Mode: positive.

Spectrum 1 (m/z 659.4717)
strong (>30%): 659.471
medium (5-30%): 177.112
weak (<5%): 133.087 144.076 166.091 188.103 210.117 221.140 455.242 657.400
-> [M+Na]+ of C34H68O10; a weak lead is CCCCCCCCCCCCCCCC(=O)OCCOCCOCCOCCOCCOCCOCCOCCOCC or something close to it. Confidence 0.61. tR 10.7 min.

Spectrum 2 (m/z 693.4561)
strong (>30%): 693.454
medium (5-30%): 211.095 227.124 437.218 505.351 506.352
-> Tentative composition C37H66NaO10+. tR 10.9 min.
Assigned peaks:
  693.454: C37H66NaO10+ precursor
  437.218: C21H34NaO8+
  227.124: C10H20NaO4+

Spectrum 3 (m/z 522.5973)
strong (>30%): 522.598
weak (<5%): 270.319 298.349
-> Ion formula C36H76N+; adduct and structure open. Class: Organonitrogen compounds. Confidence 1.00. tR 12.8 min.
Assigned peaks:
  522.598: C36H76N+ precursor
  298.349: C20H44N+

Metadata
Species named by the depositors: Homo sapiens
MS platform: maXis
Health: asthma
Material: child mattress dust
Project: Mattress Dust
